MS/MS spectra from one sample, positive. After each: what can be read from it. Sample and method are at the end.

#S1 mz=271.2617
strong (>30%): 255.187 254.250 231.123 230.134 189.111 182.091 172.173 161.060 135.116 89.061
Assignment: Ion formula C17H35O2+; adduct and structure open. This scan alone may not settle the call. It comes off at 466 s.

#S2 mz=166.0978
strong (>30%): 166.098 [C8H12N3O+ (precursor)] 124.086 [C6H10N3+ (loss of C2H2O)]
medium (5-30%): 150.068 125.072 107.055 84.043 [C4H6NO+ (loss of C4H6N2)]
weak (<5%): 148.094
Assignment: Ion C8H12N3O+, likely [M+H]+ of C8H11N3O; structure open. Likely class: Organonitrogen compounds. This scan alone may not settle the call. Confidence 0.92. It comes off at 469 s.
Possible structures for C8H11N3O [M+H]+ (probability): N-(2,5-dimethylpyrimidin-4-yl)acetamide, CC(=O)Nc1nc(C)ncc1C (in silico): 7%; N-(2,6-dimethylpyrimidin-4-yl)acetamide, CC(=O)Nc1cc(C)nc(C)n1 (in silico): 6%; N-(4,6-dimethylpyrimidin-2-yl)acetamide, CC(=O)Nc1nc(C)cc(C)n1: 5%; something else: 82%

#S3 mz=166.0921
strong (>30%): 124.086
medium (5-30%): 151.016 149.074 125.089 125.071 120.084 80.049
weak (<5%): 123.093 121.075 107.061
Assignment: No confident match or formula. It comes off at 470 s.

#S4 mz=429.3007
strong (>30%): 163.039 [C9H7O3+]
medium (5-30%): 427.310 402.311 182.053 181.047 164.042 152.148 151.146 137.133 [C10H17+] 136.047 135.043 123.044 [C7H7O2+] 117.031 97.100 95.085 [C7H11+] 85.030 83.081
weak (<5%): 165.100
Assignment: Tentative composition C27H41O4+. Confidence 0.52. It comes off at 471 s.

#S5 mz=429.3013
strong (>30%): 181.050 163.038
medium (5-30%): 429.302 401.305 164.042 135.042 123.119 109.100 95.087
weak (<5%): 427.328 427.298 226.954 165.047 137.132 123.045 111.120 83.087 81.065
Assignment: Tentative composition C27H41O4+. This scan alone may not settle the call. It comes off at 472 s.

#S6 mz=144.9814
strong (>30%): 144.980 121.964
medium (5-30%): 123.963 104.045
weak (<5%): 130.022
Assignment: Tentative composition C2H7ClO3P+. Some main peaks are unassigned, so the spectrum may be mixed. It comes off at 479 s.

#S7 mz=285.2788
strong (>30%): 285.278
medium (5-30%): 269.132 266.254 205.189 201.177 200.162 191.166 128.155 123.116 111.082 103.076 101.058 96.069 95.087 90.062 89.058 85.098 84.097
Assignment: Ion formula C18H37O2+; adduct and structure open. It comes off at 484 s.

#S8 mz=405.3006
strong (>30%): 181.049 [C9H9O4+] 163.039 [C9H7O3+]
medium (5-30%): 403.256 403.200 366.133 349.200 182.070 182.053 180.983 164.042 135.046 124.050 99.116 97.064 [C6H9O+] 80.946
weak (<5%): 336.989 184.070 145.081
Assignment: Ion C25H41O4+, likely [M+H]+ of C25H40O4; structure open. This scan alone may not settle the call. Confidence 0.75. It comes off at 486 s.
Possible structures for C25H40O4 [M+H]+ (probability): hexadecyl 3-(3,4-dihydroxyphenyl)prop-2-enoate, CCCCCCCCCCCCCCCCOC(=O)C=Cc1ccc(O)c(O)c1: 14%; bis(2-methylheptan-3-yl) 4-methylbenzene-1,2-dicarboxylate, CCCCC(OC(=O)c1ccc(C)cc1C(=O)OC(CCCC)C(C)C)C(C)C: 6%; 3-(3,4-dioctoxyphenyl)prop-2-enoic acid, CCCCCCCCOc1ccc(C=CC(=O)O)cc1OCCCCCCCC: 3%; something else: 77%

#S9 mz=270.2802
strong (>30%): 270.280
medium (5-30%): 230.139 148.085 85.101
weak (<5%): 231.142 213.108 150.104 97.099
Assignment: Tentative composition C17H36NO+. This scan alone may not settle the call. It comes off at 486 s.

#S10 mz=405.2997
strong (>30%): 181.049 [C9H9O4+] 163.039 [C9H7O3+]
medium (5-30%): 403.204 182.054 164.039 145.028 [C9H5O2+] 135.043 [C8H7O2+] 99.118 [C7H15+]
weak (<5%): 405.300 [C25H41O4+ (precursor)] 349.212 271.006 140.075
Assignment: Ion C25H41O4+, likely [M+H]+ of C25H40O4; structure open. This scan alone may not settle the call. Confidence 0.79. It comes off at 487 s.
Possible structures for C25H40O4 [M+H]+ (probability): hexadecyl 3-(3,4-dihydroxyphenyl)prop-2-enoate, CCCCCCCCCCCCCCCCOC(=O)C=Cc1ccc(O)c(O)c1: 36%; 3-[3,4-di(octan-2-yloxy)phenyl]prop-2-enoic acid, CCCCCCC(C)Oc1ccc(C=CC(=O)O)cc1OC(C)CCCCCC: 4%; something else: 60%

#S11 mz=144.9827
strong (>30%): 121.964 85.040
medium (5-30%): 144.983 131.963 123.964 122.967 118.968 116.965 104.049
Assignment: Tentative composition C5H2N2NaS+. This scan alone may not settle the call. Some main peaks are unassigned, so the spectrum may be mixed. It comes off at 488 s.

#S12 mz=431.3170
strong (>30%): 181.047 163.039 [C9H7O3+]
medium (5-30%): 431.312 [C27H43O4+ (precursor)] 429.378 231.147 164.043 145.027 135.045 117.034 [C8H5O+] 111.117 [C8H15+]
weak (<5%): 401.820 395.231 360.277 182.054 175.022 126.030 117.068 85.099
Assignment: Tentatively CCCCCCCCC=CCCCCCCCCOC(=O)C=Cc1ccc(O)c(O)c1 or a related isomer (C27H42O4, [M+H]+). Confidence 0.59. It comes off at 492 s.
Possible structures for C27H42O4 [M+H]+ (probability): CCCCCCCCC=CCCCCCCCCOC(=O)C=Cc1ccc(O)c(O)c1: 59%; something else: 41%

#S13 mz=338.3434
strong (>30%): 338.342 [C22H44NO+ (precursor)]
medium (5-30%): 321.315 [C22H41O+ (loss of NH3)] 303.307 97.101 [C7H13+]
weak (<5%): 322.320 226.217 [C14H28NO+ (loss of C8H16)] 198.185 [C12H24NO+ (loss of C10H20)] 163.147 [C12H19+ (loss of C10H25NO)] 149.131 139.114 135.118 [C10H15+] 128.107 [C7H14NO+] 114.092 [C6H12NO+] 111.116 [C8H15+] 100.076 [C5H10NO+] 95.085 [C7H11+] 85.101 [C6H13+] 83.085 [C6H11+]
Assignment: A weak lead: FA 22:1 amide, C22H43NO, [M+H]+. Confidence 0.50. It comes off at 495 s.

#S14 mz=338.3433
strong (>30%): 338.343 [C22H44NO+ (precursor)]
medium (5-30%): 321.316 [C22H41O+ (loss of NH3)] 303.306 [C22H39+ (loss of H2O + NH3)] 83.085 [C6H11+]
weak (<5%): 322.321 163.147 [C12H19+ (loss of C10H25NO)] 149.131 142.123 [C8H16NO+ (loss of C14H28)] 135.116 [C10H15+] 128.108 [C7H14NO+] 125.096 [C8H13O+] 121.102 [C9H13+] 114.092 [C6H12NO+] 111.117 [C8H15+] 109.101 [C8H13+] 97.101 [C7H13+] 95.085 [C7H11+] 81.070 [C6H9+]
Assignment: A weak lead: FA 22:1 amide, C22H43NO, [M+H]+. Confidence 0.51. It comes off at 496 s.

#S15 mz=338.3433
strong (>30%): 338.343 [C22H44NO+ (precursor)]
medium (5-30%): 321.316 [C22H41O+ (loss of NH3)] 303.306 97.101 [C7H13+]
weak (<5%): 322.320 170.154 [C10H20NO+ (loss of C12H24)] 135.117 [C10H15+] 128.107 [C7H14NO+] 125.133 [C9H17+] 121.101 [C9H13+] 114.092 [C6H12NO+] 111.117 [C8H15+] 111.081 [C7H11O+] 109.102 [C8H13+] 100.076 [C5H10NO+] 95.085 [C7H11+] 83.086 [C6H11+] 81.070 [C6H9+]
Assignment: A weak lead: FA 22:1 amide, C22H43NO, [M+H]+. Confidence 0.51. It comes off at 497 s.

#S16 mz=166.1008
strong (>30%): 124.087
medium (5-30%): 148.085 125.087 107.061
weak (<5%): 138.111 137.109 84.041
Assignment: No confident match or formula. It comes off at 499 s.

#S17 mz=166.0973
strong (>30%): 166.098 [C8H12N3O+ (precursor)] 124.087 [C6H10N3+ (loss of C2H2O)]
medium (5-30%): 148.088
weak (<5%): 151.092 125.076 109.069
Assignment: Ion C8H12N3O+, likely [M+H]+ of C8H11N3O; structure open. This scan alone may not settle the call. Confidence 0.87. It comes off at 501 s.
Possible structures for C8H11N3O [M+H]+ (probability): N-(4,6-dimethylpyrimidin-2-yl)acetamide, CC(=O)Nc1nc(C)cc(C)n1: 31%; N-(2,4-diaminophenyl)acetamide, CC(=O)Nc1ccc(N)cc1N: 4%; something else: 65%

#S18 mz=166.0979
strong (>30%): 166.098 [C8H12N3O+ (precursor)] 124.087 [C6H10N3+ (loss of C2H2O)]
medium (5-30%): 148.089
weak (<5%): 150.066 137.087 125.090 121.073 95.061 84.043 83.062
Assignment: Ion C8H12N3O+, likely [M+H]+ of C8H11N3O; structure open. This scan alone may not settle the call. Confidence 0.85. It comes off at 503 s.

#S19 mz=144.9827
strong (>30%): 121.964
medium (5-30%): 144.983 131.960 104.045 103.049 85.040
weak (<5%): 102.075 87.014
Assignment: Tentative composition C5H2N2NaS+. Some main peaks are unassigned, so the spectrum may be mixed. It comes off at 504 s.

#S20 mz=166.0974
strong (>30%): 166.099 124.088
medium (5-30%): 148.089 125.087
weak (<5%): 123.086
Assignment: Mass differences fit C2H2O to 124.088. Formula candidates: C8H12N3O+ 0.71. If right, neutral C8H11N3O, [M+H]+. It comes off at 504 s.

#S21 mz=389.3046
strong (>30%): 387.204 165.055 [C9H9O3+] 147.044 [C9H7O2+]
medium (5-30%): 389.307 [C25H41O3+ (precursor)] 320.857 253.885 252.879 166.055 148.049 120.057 119.049 [C8H7O+]
weak (<5%): 341.186 329.174 325.237 267.085 201.016 185.898 185.056
Assignment: Ion C25H41O3+, likely [M+H]+ of C25H40O3; structure open. This scan alone may not settle the call. Confidence 0.71. It comes off at 511 s.
Possible structures for C25H40O3 [M+H]+ (probability): Hexadecyl 3-(4-hydroxyphenyl)prop-2-enoate, CCCCCCCCCCCCCCCCOC(=O)C=Cc1ccc(O)cc1: 20%; 3-(4-hexadecoxyphenyl)prop-2-enoic acid, CCCCCCCCCCCCCCCCOc1ccc(C=CC(=O)O)cc1: 8%; 3-(2-hexadecoxyphenyl)prop-2-enoic acid, CCCCCCCCCCCCCCCCOc1ccccc1C=CC(=O)O: 4%; something else: 68%

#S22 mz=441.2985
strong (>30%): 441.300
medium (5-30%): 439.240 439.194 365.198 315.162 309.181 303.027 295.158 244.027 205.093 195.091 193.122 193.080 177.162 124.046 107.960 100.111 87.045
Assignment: Tentative composition C26H42NaO4+. This ion alone may not settle the call. It comes off at 514 s.

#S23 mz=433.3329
strong (>30%): 181.049 [C9H9O4+] 163.038
medium (5-30%): 433.331 [C27H45O4+ (precursor)] 182.053 164.043 135.043 85.101 [C6H13+]
Assignment: Tentative composition C27H45O4+. This scan alone may not settle the call. Confidence 0.73. It comes off at 515 s.

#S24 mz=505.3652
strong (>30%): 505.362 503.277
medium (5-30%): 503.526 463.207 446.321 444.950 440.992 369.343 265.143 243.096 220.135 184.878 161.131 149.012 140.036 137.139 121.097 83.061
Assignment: Low-mass fragments fit 121.097 C4H13N2O2+, 83.061 C4H7N2+. It comes off at 515 s.

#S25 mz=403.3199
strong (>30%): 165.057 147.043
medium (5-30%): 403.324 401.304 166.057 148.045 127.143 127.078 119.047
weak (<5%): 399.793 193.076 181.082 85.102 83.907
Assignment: Tentative composition C26H43O3+. This scan alone may not settle the call. Some main peaks are unassigned, so the spectrum may be mixed. It comes off at 519 s.

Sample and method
Sample origin: Homo sapiens
MS platform: impact
Material: feces
Extract: ethanol-water (9:1)
Method: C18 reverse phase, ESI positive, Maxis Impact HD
Time: day 24
Clinical group: healthy
Title: Malawi Legume Study
